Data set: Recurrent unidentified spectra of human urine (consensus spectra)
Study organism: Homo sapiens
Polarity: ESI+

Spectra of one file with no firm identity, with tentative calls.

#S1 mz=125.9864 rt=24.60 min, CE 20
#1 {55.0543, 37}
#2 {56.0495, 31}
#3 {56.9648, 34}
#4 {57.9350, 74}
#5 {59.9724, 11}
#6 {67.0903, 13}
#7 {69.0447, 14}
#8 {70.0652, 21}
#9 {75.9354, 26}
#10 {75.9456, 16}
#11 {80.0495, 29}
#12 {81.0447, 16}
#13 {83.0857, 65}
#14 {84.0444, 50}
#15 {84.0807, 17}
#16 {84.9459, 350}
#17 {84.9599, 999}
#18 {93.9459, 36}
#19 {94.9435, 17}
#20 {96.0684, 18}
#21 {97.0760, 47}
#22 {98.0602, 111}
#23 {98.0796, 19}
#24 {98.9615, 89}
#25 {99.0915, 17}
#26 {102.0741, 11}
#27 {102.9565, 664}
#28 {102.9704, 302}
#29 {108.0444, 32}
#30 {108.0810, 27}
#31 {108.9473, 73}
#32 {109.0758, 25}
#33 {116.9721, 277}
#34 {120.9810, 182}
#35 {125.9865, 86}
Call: Likely inorganic or metal-containing ion. Confidence 0.80.

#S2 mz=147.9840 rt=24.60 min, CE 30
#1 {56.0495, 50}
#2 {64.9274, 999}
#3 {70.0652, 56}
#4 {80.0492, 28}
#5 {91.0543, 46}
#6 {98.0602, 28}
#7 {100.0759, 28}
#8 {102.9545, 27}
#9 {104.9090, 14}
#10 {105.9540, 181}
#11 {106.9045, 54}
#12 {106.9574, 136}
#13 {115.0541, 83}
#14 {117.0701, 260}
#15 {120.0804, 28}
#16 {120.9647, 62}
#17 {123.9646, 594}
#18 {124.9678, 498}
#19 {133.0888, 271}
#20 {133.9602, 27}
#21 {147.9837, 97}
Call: Likely inorganic or metal-containing ion. Confidence 0.80.

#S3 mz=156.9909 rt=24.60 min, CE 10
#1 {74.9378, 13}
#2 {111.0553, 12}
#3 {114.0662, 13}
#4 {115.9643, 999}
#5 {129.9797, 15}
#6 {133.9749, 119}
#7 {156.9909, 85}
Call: Likely inorganic or metal-containing ion. Confidence 0.80.

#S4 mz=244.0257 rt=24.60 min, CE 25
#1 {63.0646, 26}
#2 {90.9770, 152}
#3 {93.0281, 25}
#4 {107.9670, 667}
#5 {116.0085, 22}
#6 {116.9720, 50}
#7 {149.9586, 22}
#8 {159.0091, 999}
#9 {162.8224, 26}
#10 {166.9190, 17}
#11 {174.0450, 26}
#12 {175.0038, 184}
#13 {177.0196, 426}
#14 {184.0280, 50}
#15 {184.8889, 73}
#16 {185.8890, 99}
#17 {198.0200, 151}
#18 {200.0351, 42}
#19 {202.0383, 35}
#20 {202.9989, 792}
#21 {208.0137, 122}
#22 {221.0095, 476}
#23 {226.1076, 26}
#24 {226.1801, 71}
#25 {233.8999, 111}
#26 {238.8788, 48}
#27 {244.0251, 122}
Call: Neutral losses: CH2O2 to 198.0200. Tentative formulas, best first: C7H11NNaO5S+ (56% of fragment height). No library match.

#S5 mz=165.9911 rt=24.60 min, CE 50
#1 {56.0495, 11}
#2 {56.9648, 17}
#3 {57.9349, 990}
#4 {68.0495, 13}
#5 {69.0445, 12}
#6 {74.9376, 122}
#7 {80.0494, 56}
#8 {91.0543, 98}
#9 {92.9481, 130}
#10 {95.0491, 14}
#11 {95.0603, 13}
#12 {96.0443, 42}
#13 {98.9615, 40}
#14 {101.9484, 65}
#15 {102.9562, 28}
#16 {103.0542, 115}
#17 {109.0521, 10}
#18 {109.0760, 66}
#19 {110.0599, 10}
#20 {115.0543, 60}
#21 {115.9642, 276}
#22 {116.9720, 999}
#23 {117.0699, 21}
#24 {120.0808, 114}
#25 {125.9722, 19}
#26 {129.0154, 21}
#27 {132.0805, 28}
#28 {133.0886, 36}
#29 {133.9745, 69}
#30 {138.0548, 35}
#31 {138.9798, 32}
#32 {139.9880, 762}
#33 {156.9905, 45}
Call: Likely inorganic or metal-containing ion. Confidence 0.80.

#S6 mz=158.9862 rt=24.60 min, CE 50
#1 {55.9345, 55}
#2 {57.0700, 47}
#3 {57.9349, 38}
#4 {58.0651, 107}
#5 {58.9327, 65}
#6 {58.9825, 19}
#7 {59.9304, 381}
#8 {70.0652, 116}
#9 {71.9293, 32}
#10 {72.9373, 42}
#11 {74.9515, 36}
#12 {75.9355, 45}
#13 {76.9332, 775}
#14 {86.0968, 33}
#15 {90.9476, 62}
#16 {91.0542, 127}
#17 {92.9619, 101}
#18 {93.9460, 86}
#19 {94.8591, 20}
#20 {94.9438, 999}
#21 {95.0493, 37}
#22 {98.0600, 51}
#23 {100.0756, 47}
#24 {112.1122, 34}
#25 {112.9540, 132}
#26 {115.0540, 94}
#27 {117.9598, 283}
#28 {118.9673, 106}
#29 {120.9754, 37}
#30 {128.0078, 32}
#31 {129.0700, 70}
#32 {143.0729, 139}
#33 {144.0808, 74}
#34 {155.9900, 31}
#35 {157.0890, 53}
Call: Likely inorganic or metal-containing ion. Confidence 0.65.

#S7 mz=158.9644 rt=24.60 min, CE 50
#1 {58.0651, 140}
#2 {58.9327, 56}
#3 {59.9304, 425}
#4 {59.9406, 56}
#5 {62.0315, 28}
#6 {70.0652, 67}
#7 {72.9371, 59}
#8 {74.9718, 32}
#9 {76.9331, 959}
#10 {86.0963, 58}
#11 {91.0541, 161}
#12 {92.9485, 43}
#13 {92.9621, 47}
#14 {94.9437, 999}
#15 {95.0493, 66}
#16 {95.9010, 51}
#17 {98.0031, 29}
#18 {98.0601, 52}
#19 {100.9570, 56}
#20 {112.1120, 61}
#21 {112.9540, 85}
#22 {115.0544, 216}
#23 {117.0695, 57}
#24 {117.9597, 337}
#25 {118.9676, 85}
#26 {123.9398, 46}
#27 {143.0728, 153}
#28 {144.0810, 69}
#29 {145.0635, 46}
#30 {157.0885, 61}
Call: Likely inorganic or metal-containing ion. Confidence 0.80.

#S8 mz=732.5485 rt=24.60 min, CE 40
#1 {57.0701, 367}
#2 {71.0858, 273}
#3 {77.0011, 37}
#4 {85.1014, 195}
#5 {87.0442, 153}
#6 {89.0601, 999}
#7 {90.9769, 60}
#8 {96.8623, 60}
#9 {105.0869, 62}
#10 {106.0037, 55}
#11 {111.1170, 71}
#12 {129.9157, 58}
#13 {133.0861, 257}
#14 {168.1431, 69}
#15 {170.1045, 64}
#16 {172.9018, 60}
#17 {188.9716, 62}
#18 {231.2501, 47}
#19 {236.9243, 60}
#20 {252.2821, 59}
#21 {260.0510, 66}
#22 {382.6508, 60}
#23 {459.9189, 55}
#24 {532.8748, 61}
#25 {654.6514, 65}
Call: [M+NH4]+ of C36H74O13; a weak lead is CCCCCCCCCCCCOCCOCCOCCOCCOCCOCCOCCOCCOCCOCCOCCOCCO or something close to it. Likely class: Organooxygen compounds. Confidence 0.52.
Fragment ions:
- 57.0701 C4H9+
- 71.0858 C5H11+
- 85.1014 C6H13+
- 87.0442 C4H7O2+
- 89.0601 C4H9O2+
- 111.1170 C8H15+
- 133.0861 C6H13O3+
Candidates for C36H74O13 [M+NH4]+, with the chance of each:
- CCCCCCCCCCCCOCCOCCOCCOCCOCCOCCOCCOCCOCCOCCOCCOCCO: 0.52
- other: 0.48

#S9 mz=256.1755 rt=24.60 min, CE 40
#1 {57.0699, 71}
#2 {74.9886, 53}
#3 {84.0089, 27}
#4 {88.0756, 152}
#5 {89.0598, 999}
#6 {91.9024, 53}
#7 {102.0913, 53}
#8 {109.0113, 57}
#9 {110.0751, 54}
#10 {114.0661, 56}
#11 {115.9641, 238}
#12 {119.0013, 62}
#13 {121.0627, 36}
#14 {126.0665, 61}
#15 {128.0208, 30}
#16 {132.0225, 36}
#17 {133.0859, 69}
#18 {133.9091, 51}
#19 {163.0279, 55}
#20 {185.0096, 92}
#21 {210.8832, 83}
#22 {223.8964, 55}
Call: Best ion formula, uncertain: C10H26NO6+. The call may need more than this one scan. Confidence 0.70.
Fragment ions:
- 57.0699 C4H9+
- 89.0598 C4H9O2+
- 133.0859 C6H13O3+
Candidates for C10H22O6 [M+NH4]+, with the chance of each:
- pentaethylene glycol, OCCOCCOCCOCCOCCO: 0.48
- other: 0.52

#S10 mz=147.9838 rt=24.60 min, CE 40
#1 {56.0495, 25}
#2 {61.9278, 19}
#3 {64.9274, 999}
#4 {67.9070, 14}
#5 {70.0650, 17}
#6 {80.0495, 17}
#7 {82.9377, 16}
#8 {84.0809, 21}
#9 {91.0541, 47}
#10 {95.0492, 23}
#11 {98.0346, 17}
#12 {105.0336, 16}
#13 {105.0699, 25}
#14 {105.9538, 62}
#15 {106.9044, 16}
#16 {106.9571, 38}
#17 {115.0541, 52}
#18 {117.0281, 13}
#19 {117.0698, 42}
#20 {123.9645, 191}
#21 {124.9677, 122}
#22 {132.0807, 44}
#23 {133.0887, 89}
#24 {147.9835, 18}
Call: Likely inorganic or metal-containing ion. A better scan would help confirm this. Confidence 0.78.

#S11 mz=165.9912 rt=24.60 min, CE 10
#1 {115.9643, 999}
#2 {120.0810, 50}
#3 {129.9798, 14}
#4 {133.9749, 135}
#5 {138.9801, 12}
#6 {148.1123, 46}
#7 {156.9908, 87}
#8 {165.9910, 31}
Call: Likely inorganic or metal-containing ion. Confidence 0.80.

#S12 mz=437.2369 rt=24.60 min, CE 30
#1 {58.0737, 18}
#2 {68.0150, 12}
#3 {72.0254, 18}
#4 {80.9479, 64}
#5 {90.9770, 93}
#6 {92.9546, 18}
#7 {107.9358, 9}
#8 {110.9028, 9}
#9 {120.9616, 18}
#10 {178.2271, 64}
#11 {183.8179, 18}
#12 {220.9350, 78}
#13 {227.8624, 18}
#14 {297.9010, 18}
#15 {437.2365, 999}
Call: Best ion formula, uncertain: C18H38NaO10+. This ion alone may not settle the call.

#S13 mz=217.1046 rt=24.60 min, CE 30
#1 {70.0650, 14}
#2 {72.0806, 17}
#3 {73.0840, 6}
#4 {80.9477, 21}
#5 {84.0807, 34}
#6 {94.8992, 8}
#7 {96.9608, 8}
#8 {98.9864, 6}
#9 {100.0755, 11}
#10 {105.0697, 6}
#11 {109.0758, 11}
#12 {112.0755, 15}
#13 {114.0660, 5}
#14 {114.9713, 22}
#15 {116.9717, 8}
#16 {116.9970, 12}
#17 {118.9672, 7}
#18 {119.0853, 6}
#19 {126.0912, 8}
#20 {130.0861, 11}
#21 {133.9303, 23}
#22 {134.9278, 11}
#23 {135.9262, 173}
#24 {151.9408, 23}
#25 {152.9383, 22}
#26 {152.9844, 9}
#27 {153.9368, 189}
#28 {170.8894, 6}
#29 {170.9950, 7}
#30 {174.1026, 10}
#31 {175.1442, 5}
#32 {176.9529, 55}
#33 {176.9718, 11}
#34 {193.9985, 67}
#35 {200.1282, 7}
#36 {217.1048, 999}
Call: By mass alone: 112.0755 C6H10NO+, 109.0758 C6H9N2+, 100.0755 C5H10NO+, 84.0807 C5H10N+, 72.0806 C4H10N+, 70.0650 C4H8N+. Commonly read as 84.0807 (lysine or pipecolate immonium), though other structures fit. No confident formula. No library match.

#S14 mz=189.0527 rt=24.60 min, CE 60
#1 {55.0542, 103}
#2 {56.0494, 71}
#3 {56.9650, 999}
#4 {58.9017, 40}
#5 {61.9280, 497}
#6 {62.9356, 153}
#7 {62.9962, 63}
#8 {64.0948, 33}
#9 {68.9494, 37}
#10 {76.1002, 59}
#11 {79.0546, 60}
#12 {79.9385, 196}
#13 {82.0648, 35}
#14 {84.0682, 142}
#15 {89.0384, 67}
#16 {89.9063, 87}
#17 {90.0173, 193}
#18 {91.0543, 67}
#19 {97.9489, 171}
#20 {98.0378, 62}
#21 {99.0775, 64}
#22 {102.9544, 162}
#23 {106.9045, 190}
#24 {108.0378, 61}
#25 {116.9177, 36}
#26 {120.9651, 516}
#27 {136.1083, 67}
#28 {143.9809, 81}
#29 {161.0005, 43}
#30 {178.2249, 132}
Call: Likely inorganic or metal-containing ion. Confidence 0.80.

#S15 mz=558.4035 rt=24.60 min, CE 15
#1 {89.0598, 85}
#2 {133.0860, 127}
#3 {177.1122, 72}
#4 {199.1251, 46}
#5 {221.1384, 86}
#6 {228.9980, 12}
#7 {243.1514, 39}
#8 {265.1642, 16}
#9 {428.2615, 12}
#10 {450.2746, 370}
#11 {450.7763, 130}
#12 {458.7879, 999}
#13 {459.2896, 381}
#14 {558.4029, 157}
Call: By mass alone: 133.0860 C6H13O3+, 89.0598 C4H9O2+. No confident formula. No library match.
